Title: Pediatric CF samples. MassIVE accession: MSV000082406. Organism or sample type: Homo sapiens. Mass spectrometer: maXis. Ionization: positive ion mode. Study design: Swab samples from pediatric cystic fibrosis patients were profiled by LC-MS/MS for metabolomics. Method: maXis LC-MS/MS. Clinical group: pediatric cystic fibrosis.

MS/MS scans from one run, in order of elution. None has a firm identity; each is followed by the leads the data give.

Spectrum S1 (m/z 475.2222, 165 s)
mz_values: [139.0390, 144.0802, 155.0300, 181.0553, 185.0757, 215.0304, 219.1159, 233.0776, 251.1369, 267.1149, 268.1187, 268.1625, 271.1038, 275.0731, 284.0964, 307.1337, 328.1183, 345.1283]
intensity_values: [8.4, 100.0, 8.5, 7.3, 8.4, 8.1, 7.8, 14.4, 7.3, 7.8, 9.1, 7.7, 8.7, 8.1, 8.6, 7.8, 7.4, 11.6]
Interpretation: By mass alone: 144.0802 C10H10N+, 139.0390 C7H7O3+. No formula scored well. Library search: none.

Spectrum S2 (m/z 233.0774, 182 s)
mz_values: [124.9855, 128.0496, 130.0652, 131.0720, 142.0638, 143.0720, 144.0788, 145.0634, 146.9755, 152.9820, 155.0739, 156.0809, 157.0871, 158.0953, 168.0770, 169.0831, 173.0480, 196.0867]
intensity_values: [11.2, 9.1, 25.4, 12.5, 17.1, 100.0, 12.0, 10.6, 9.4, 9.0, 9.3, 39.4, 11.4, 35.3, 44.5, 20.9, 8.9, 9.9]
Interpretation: No formula scored well. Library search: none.

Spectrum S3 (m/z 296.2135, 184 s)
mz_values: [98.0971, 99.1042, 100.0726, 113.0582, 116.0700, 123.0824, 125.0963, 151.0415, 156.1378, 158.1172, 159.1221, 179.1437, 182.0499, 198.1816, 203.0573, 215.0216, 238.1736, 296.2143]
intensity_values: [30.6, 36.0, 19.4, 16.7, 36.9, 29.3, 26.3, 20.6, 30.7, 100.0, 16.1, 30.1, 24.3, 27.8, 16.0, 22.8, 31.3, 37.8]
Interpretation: By mass alone: 98.0971 C6H12N+. No formula scored well. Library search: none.

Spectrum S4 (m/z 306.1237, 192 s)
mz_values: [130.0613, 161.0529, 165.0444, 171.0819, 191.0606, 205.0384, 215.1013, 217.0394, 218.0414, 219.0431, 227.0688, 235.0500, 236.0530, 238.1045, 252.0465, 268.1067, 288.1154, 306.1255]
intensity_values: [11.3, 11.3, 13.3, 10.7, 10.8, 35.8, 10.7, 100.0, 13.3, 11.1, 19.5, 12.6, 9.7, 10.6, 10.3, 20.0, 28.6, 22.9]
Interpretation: Tentative composition C15H17FN3O3+.

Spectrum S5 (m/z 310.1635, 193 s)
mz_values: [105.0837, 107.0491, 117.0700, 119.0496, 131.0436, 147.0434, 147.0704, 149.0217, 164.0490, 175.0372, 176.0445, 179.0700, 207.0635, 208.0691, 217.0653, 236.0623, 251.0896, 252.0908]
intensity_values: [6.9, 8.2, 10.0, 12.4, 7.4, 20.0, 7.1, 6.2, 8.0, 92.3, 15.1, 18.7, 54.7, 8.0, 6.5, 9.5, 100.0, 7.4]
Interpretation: Precursor loses C3H9N to 251.0896. By mass alone: 117.0700 C9H9+, 107.0491 C7H7O+. No formula scored well. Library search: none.

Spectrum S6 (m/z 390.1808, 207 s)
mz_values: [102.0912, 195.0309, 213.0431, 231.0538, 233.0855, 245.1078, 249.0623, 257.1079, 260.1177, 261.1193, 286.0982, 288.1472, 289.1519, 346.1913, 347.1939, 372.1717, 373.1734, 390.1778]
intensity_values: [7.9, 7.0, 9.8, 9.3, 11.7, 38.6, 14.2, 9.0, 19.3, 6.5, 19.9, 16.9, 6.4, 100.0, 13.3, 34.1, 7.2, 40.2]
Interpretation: Tentative composition C20H25FN3O4+. Class: Quinolines and derivatives.
Peak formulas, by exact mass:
  390.1778 precursor
  372.1717 C20H23FN3O3+ loss of H2O
  346.1913 C19H25FN3O2+ loss of CO2
  286.0982 C15H13FN3O2+
  260.1177 C17H14N3+
  102.0912 C5H12NO+

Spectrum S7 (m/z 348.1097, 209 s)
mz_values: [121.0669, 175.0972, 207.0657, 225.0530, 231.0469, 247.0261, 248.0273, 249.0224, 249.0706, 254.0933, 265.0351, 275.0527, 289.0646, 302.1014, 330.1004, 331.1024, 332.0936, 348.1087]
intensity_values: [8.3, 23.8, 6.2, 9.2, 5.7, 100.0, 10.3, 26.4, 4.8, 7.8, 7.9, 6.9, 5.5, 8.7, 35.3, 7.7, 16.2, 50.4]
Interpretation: C17H19ClN3O3+; most likely C17H18ClN3O3 as [M+H]+. No structure assigned.
Structure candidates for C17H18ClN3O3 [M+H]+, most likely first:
  0.19 ONC(=NCC1CCCO1)c1ccc(Oc2ccc(Cl)cc2)nc1
  0.15 O=C(O)c1cn(C2CC2)c2cc(Cl)c(N3CCNCC3)cc2c1=O
  0.66 something else
Peak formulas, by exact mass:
  348.1087 precursor
  330.1004 C17H17ClN3O2+ loss of H2O
  254.0933 C13H17ClNO2+ loss of C4H2N2O
  247.0261 C12H8ClN2O2+

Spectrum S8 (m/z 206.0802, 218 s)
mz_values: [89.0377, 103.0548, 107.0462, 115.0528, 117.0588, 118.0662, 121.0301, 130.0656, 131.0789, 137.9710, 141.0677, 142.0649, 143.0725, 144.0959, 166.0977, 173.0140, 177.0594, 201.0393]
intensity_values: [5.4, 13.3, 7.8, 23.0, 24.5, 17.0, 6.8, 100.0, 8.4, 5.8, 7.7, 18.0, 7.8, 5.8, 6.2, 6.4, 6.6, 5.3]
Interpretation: [M+H]+ of C11H11NO3; best candidate, uncertain: Indolelactic acid, O=C(O)C(O)Cc1c[nH]c2ccccc12.
Structure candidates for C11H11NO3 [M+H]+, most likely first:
  0.58 Indolelactic acid, O=C(O)C(O)Cc1c[nH]c2ccccc12
  0.42 something else
Peak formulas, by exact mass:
  142.0649 C10H8N+ loss of CH2O2 + H2O
  130.0656 C9H8N+ loss of C2H4O3
  103.0548 C8H7+
  89.0377 C7H5+

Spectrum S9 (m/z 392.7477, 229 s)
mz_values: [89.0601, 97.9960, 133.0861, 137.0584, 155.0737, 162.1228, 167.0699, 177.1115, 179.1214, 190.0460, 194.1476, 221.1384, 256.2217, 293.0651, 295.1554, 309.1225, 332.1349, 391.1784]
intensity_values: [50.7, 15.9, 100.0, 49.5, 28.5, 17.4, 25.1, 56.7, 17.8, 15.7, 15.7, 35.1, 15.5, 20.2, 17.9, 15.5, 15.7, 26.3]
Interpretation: By mass alone: 162.1228 C6H16N3O2+, 133.0861 C6H13O3+, 89.0601 C4H9O2+. Possible markers: 133.0861 (polyethylene glycol unit), 89.0601 (polyethylene glycol unit). No formula scored well. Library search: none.

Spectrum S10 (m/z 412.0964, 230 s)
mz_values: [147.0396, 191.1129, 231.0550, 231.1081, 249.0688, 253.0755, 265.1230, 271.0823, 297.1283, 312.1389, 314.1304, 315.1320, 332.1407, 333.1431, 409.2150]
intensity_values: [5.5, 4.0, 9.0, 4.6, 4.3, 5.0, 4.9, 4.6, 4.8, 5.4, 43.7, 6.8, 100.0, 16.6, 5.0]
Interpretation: Likely sulfociprofloxacin, O=C(O)c1cn(C2CC2)c2cc(N3CCN(S(=O)(=O)O)CC3)c(F)cc2c1=O (C17H18FN3O6S, [M+H]+).
Structure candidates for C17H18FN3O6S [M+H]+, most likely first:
  0.72 sulfociprofloxacin, O=C(O)c1cn(C2CC2)c2cc(N3CCN(S(=O)(=O)O)CC3)c(F)cc2c1=O
  0.28 something else
Peak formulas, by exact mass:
  332.1407 C17H19FN3O3+ (piece *N1CCN(c2cc3c(cc2F)c(=O)c(C(=O)O)cn3C2CC2)CC1)
  314.1304 C17H17FN3O2+ loss of H2O4S
  265.1230 C15H18FO3+
  147.0396 C4H7N2O4+

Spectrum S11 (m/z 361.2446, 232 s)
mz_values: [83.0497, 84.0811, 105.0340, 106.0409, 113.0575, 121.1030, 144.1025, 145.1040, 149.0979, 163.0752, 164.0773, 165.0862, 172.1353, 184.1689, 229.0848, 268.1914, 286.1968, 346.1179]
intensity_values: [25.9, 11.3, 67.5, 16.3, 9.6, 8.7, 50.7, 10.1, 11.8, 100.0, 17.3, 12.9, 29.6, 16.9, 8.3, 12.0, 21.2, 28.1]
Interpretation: By mass alone: 84.0811 C5H10N+, 83.0497 C5H7O+. No formula scored well. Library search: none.

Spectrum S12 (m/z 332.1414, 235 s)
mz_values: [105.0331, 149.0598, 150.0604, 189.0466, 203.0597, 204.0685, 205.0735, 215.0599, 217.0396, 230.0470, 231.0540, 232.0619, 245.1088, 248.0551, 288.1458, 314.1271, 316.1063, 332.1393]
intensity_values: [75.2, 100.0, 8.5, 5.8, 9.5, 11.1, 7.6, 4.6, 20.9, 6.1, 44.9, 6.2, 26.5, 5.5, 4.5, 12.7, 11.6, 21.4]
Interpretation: C17H19FN3O3+; most likely C17H18FN3O3 as [M+H]+. No structure assigned.
Peak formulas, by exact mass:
  332.1393 precursor
  245.1088 C14H14FN2O+ loss of C3H5NO2
  217.0396 C11H6FN2O2+
  189.0466 C10H6FN2O+
  105.0331 C7H5O+

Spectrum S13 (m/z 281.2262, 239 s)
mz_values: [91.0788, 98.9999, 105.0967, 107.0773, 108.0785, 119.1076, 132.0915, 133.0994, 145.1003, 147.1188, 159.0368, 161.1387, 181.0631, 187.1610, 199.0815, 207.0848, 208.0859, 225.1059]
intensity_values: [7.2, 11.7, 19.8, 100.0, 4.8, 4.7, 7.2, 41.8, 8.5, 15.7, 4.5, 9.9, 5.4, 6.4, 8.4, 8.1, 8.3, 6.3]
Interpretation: By mass alone: 145.1003 C11H13+. No formula scored well. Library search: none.

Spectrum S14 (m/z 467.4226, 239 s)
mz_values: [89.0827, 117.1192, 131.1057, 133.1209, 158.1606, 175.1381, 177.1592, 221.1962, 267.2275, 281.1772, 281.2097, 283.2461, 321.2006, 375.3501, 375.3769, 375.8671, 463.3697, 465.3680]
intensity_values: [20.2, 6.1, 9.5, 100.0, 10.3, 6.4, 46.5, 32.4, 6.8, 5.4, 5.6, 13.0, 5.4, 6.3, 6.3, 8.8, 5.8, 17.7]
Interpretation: No formula scored well. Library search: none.

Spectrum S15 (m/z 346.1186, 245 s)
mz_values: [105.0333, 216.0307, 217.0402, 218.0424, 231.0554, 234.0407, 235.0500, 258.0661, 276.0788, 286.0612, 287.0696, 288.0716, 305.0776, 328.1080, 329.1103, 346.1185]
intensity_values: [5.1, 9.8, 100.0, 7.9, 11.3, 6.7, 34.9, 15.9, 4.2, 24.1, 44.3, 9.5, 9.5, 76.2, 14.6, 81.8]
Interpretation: Likely 3-oxociprofloxacin, O=C1CN(c2cc3c(cc2F)c(=O)c(C(=O)O)cn3C2CC2)CCN1 (C17H16FN3O4, [M+H]+). Class: Quinolines and derivatives.
Structure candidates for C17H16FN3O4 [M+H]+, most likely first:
  0.70 3-oxociprofloxacin, O=C1CN(c2cc3c(cc2F)c(=O)c(C(=O)O)cn3C2CC2)CCN1
  0.30 something else
Peak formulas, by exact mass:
  346.1185 precursor
  328.1080 C17H15FN3O3+ loss of H2O
  287.0696 C14H10FN3O3+•
  286.0612 C14H9FN3O3+ loss of C3H8O
  105.0333 C7H5O+

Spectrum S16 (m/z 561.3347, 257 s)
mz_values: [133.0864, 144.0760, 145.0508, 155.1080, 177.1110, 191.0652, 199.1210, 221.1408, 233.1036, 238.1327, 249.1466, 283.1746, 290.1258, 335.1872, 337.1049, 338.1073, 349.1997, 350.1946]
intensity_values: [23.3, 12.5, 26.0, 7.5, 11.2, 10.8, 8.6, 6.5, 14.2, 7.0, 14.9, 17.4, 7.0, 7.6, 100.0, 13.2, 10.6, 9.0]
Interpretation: By mass alone: 145.0508 C7H5N4+, 144.0760 C5H10N3O2+, 133.0864 C6H13O3+. Possible markers: 133.0864 (polyethylene glycol unit). No formula scored well. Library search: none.

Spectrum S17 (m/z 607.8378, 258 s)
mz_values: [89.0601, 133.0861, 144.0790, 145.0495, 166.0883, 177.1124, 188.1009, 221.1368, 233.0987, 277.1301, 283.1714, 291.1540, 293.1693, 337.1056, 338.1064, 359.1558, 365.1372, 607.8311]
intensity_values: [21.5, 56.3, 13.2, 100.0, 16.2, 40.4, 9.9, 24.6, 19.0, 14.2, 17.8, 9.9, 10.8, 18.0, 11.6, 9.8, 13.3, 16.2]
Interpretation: By mass alone: 133.0861 C6H13O3+, 89.0601 C4H9O2+. Possible markers: 133.0861 (polyethylene glycol unit), 89.0601 (polyethylene glycol unit). No formula scored well. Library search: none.

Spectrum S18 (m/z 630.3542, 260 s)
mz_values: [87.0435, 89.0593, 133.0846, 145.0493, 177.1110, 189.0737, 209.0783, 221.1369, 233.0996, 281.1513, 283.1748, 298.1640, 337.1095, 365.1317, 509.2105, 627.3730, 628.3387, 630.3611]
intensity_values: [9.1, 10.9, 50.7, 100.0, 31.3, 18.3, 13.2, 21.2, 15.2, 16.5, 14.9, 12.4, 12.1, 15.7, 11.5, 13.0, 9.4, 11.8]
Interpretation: By mass alone: 89.0593 C4H9O2+, 87.0435 C4H7O2+. No formula scored well. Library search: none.

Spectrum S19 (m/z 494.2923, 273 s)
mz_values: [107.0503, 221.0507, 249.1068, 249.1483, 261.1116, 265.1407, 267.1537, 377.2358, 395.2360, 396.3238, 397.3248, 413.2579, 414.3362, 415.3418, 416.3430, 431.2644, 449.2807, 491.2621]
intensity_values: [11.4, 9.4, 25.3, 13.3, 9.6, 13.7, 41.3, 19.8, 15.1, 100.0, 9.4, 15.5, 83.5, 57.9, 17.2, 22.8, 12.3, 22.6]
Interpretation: Tentative composition C27H44NO5S+.
Peak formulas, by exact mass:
  431.2644 C25H37NO5+•
  414.3362 C27H44NO2+ loss of SO3
  413.2579 C22H39NO4S+•
  396.3238 C27H42NO+ loss of H2O4S
  377.2358 C19H37O5S+
  261.1116 C15H17O4+
  249.1483 C15H21O3+

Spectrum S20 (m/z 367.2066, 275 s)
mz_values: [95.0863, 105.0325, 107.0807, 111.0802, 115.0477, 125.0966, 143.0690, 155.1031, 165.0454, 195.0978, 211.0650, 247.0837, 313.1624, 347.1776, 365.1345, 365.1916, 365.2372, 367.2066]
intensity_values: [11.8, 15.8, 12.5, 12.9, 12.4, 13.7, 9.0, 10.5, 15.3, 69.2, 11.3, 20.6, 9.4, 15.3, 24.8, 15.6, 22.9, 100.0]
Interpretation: By mass alone: 125.0966 C8H13O+, 111.0802 C7H11O+, 107.0807 C3H11N2O2+. No formula scored well. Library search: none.

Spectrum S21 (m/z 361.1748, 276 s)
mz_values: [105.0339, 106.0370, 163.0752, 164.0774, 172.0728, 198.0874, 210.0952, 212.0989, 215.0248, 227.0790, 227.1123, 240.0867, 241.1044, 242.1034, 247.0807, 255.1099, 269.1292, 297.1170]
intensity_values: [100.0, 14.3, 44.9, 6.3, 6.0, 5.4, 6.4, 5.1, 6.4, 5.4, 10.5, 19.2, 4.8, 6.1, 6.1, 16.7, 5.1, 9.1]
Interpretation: Tentative composition C19H25N2O5+. The call may need more than this one scan.
Peak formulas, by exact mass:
  269.1292 C16H17N2O2+ loss of C3H8O3
  255.1099 C12H17NO5+•
  240.0867 C11H14NO5+
  163.0752 C10H11O2+
  105.0339 C7H5O+

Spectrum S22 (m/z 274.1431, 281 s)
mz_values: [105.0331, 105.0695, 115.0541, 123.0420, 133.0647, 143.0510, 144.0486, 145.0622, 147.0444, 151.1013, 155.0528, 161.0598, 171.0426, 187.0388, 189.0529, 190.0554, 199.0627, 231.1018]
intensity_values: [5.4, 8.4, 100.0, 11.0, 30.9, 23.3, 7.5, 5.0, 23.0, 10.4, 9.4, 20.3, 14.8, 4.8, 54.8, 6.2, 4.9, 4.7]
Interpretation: By mass alone: 115.0541 C9H7+, 105.0695 C8H9+. No formula scored well. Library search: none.

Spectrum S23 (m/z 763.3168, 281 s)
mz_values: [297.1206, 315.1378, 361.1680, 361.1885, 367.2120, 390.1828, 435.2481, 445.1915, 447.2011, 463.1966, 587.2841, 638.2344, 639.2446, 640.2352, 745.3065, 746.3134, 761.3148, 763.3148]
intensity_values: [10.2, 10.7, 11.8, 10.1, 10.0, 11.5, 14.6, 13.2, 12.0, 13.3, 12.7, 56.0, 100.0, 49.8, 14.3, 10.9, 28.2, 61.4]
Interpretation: Precursor loses H2O to 745.3065, C6H8O6 to 587.2841. No formula scored well. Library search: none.

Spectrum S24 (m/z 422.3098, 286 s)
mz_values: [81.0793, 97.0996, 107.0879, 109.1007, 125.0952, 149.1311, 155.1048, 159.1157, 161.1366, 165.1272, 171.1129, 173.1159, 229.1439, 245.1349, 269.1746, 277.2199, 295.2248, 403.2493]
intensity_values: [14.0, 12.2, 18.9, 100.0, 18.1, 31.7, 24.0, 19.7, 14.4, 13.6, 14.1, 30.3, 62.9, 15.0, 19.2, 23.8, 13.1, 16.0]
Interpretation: By mass alone: 171.1129 C8H15N2O2+, 165.1272 C11H17O+, 109.1007 C8H13+. No formula scored well. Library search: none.

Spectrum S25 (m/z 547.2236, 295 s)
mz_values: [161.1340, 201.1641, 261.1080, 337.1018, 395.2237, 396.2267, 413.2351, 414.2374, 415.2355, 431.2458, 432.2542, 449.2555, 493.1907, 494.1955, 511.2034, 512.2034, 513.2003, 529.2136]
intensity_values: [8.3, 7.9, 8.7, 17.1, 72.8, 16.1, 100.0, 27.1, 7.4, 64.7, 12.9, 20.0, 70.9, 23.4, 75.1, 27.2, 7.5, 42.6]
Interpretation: Precursor loses H2O to 529.2136, 2 H2O to 511.2034. No formula scored well. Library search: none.
